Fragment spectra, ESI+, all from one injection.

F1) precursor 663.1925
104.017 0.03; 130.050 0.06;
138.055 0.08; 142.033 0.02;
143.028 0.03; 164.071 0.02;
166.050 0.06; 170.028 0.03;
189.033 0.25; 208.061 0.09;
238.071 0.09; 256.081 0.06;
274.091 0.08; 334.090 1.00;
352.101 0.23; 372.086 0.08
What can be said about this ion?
Low-mass fragments fit 138.055 C7H8NO2+, 130.050 C5H8NO3+. RT = 1.3 min

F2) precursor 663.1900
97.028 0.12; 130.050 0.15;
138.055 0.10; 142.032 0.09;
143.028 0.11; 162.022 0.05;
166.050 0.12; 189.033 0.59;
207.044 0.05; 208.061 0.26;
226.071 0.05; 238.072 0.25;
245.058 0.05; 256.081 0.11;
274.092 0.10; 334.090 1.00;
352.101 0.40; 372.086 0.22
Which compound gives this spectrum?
Low-mass fragments fit 138.055 C7H8NO2+, 130.050 C5H8NO3+, 97.028 C5H5O2+. RT = 1.3 min

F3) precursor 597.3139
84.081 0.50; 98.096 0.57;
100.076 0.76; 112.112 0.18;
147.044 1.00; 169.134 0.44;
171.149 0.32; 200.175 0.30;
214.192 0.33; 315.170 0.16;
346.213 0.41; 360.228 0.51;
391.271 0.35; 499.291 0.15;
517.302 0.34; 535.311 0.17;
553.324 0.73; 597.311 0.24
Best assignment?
Precursor loses CO2 to 553.324. Low-mass fragments fit 169.134 C9H17N2O+, 112.112 C7H14N+, 100.076 C5H10NO+, 98.096 C6H12N+, 84.081 C5H10N+. Often a marker: 84.081 (lysine or pipecolate immonium); isomers are possible. Formula candidates: C28H45N4O10+, score 0.22. RT = 1.4 min

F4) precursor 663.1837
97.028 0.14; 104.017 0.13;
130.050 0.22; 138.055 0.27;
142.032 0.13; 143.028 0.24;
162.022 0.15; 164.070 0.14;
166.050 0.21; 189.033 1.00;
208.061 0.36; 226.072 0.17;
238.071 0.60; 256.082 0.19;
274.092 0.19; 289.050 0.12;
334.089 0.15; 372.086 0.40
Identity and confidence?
Low-mass fragments fit 130.050 C5H8NO3+, 97.028 C5H5O2+. RT = 1.4 min

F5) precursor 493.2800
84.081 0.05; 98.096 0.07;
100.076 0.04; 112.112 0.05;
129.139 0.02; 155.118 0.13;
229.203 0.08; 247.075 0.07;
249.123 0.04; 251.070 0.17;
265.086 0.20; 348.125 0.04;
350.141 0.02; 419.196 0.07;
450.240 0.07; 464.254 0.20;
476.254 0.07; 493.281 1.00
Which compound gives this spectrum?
Ion C28H37N4O4+, likely [M+H]+ of C28H36N4O4; structure open. RT = 1.4 min.
Annotated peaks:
  493.281: C28H37N4O4+ precursor
  476.254: C28H34N3O4+ loss of NH3
  464.254: C27H34N3O4+ loss of CH3N
  450.240: C26H32N3O4+ loss of C2H5N
  419.196: C25H27N2O4+ loss of C3H10N2
  350.141: C21H20NO4+
  348.125: C21H18NO4+
  265.086: C17H13O3+
  251.070: C16H11O3+
  249.123: C13H17N2O3+
  247.075: C17H11O2+
  229.203: C11H25N4O+
  155.118: C8H15N2O+
  129.139: C7H17N2+
  112.112: C7H14N+
  100.076: C5H10NO+
  98.096: C6H12N+
  84.081: C5H10N+
Candidates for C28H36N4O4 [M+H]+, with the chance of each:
  35% O=C1C2c3cc(ccc3OC2c2ccc(O)cc2)C2CC(O)=NCCCN1CCCCNCCCN2
  6% O=C1CC2NCCCNCCCCN(CCCN1)C(=O)C=Cc1ccc(O)c(c1)Oc1ccc2cc1
  5% O=C1CC2NCCCNCCCCN(CCCN1)C(=O)C1c3c(cccc32)OC1c1ccc(O)cc1
  54% something else

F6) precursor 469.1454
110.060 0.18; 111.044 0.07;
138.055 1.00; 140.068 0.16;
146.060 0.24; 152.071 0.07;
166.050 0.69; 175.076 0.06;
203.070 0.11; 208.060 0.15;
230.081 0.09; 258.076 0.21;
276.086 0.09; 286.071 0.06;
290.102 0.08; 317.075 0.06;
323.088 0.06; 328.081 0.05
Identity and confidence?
Formula candidates: C20H25N2O11+, score 0.81. If right, neutral C20H24N2O11, [M+H]+. Under C20H25N2O11+: peaks explained: 328.081 C17H14NO6+, 323.088 C14H15N2O7+, 290.102 C15H16NO5+, 286.071 C15H12NO5+, 276.086 C14H14NO5+, 258.076 C14H12NO4+, 230.081 C13H12NO3+, 208.060 C10H10NO4+, 203.070 C12H11O3+, 175.076 C11H11O2+, 166.050 C8H8NO3+, 152.071 C8H10NO2+, 146.060 C9H8NO+, 138.055 C7H8NO2+, 111.044 C6H7O2+, 110.060 C6H8NO+. RT = 1.4 min

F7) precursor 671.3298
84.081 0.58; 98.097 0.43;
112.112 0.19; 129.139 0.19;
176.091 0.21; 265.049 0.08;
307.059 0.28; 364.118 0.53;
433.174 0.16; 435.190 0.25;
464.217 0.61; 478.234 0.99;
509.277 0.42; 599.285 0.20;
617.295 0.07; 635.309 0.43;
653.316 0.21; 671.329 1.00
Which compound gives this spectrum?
Precursor loses 2 H2O to 635.309, C6H10O5 to 509.277. Low-mass fragments fit 129.139 C7H17N2+, 112.112 C7H14N+, 98.097 C6H12N+, 84.081 C5H10N+. Often a marker: 84.081 (lysine or pipecolate immonium); isomers are possible. Formula candidates: C34H47N4O10+, score 0.11. RT = 1.4 min

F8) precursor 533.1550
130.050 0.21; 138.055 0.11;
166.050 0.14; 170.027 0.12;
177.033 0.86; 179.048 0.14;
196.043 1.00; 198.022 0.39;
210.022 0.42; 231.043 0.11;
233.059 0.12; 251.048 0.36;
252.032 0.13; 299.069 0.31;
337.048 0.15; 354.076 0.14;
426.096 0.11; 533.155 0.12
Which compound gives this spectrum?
Ion C20H29N4O11S+, likely [M+H]+ of C20H28N4O11S; structure open. Likely class: Carboxylic acids and derivatives. RT = 1.4 min.
Annotated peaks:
  533.155: C20H29N4O11S+ precursor
  426.096: C17H20N3O8S+
  354.076: C14H16N3O6S+
  337.048: C14H13N2O6S+
  299.069: C12H15N2O5S+
  210.022: C9H8NO3S+
  198.022: C8H8NO3S+
  196.043: C9H10NO2S+
  170.027: C7H8NO2S+
  166.050: C8H8NO3+
  138.055: C7H8NO2+
  130.050: C5H8NO3+

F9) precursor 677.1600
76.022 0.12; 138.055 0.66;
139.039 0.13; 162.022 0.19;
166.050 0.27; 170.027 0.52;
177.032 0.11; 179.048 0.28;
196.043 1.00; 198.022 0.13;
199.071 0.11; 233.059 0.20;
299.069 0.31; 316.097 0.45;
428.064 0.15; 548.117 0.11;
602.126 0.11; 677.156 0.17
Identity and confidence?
Precursor loses C2H5NO2 to 602.126, C5H7NO3 to 548.117. Low-mass fragments fit 139.039 C7H7O3+, 138.055 C7H8NO2+. RT = 1.4 min

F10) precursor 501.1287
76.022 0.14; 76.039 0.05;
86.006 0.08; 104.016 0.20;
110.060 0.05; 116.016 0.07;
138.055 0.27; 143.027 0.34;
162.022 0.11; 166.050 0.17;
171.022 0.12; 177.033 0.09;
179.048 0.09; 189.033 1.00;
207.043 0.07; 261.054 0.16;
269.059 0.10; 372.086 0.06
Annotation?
Ion formula probably C19H25N4O10S+. RT = 1.4 min.
Annotated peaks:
  372.086: C14H18N3O7S+
  166.050: C8H8NO3+
  162.022: C5H8NO3S+
  143.027: C5H7N2OS+
  138.055: C7H8NO2+
  116.016: C4H6NOS+
  110.060: C6H8NO+
  104.016: C3H6NOS+
  86.006: C3H4NS+
  76.039: C2H6NO2+
  76.022: C2H6NS+

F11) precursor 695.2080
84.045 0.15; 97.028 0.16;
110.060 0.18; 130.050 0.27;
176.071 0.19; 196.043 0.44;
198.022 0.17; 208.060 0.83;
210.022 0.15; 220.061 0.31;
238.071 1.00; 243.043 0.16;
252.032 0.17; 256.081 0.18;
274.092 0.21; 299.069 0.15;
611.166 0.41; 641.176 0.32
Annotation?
Precursor loses 3 H2O to 641.176. Low-mass fragments fit 130.050 C5H8NO3+, 110.060 C6H8NO+, 97.028 C5H5O2+, 84.045 C4H6NO+. RT = 1.4 min

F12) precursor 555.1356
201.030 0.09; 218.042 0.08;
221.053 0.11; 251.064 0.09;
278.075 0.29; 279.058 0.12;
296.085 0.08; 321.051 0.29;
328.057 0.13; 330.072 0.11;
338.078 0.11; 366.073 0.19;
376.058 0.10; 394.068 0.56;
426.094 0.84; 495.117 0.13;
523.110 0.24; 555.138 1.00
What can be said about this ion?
Ion formula probably C20H28N4NaO11S+. Likely class: Carboxylic acids and derivatives. RT = 1.4 min.
Annotated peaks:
  555.138: C20H28N4NaO11S+ precursor
  523.110: C19H24N4NaO10S+ loss of CH4O
  495.117: C18H24N4NaO9S+ loss of C2H4O2
  426.094: C15H21N3NaO8S+
  394.068: C14H17N3NaO7S+
  376.058: C14H15N3NaO6S+
  330.072: C10H17N3NaO6S+
  221.053: C8H10N2NaO4+
  218.042: C9H9NNaO4+

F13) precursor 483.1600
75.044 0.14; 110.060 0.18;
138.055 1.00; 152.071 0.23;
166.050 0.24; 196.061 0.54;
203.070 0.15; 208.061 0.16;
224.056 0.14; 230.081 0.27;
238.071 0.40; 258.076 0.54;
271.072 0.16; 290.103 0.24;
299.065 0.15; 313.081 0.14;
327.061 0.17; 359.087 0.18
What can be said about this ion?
Ion formula probably C21H27N2O11+. RT = 1.4 min.
Annotated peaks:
  313.081: C13H15NO8+•
  299.065: C12H13NO8+•
  290.103: C15H16NO5+
  271.072: C14H11N2O4+
  258.076: C14H12NO4+
  238.071: C11H12NO5+
  230.081: C13H12NO3+
  224.056: C10H10NO5+
  208.061: C10H10NO4+
  203.070: C12H11O3+
  196.061: C9H10NO4+
  166.050: C8H8NO3+
  152.071: C8H10NO2+
  138.055: C7H8NO2+
  110.060: C6H8NO+
  75.044: C3H7O2+

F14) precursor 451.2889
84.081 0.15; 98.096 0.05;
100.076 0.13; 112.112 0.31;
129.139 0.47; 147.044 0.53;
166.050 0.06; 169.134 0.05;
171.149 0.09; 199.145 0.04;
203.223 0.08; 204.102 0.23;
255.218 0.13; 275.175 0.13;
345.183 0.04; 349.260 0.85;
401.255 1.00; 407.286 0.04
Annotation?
Low-mass fragments fit 129.139 C7H17N2+, 112.112 C7H14N+, 100.076 C5H10NO+, 98.096 C6H12N+, 84.081 C5H10N+. RT = 1.5 min

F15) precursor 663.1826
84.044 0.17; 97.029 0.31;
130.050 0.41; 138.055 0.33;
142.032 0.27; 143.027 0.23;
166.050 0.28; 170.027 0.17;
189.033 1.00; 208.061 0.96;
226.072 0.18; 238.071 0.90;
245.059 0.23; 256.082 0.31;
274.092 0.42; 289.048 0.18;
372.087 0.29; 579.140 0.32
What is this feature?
Low-mass fragments fit 130.050 C5H8NO3+, 97.029 C5H5O2+, 84.044 C4H6NO+. Often a marker: 84.044 (glutamate or glutamine fragment); isomers are possible. RT = 1.5 min

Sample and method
Species: Zea mays
Instrument: Q-Exactive
Preparation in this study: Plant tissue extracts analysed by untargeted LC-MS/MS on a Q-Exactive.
Treatment: uninoculated control
Time: time point T4
Material: sprout
Title: Corn Time Laps II
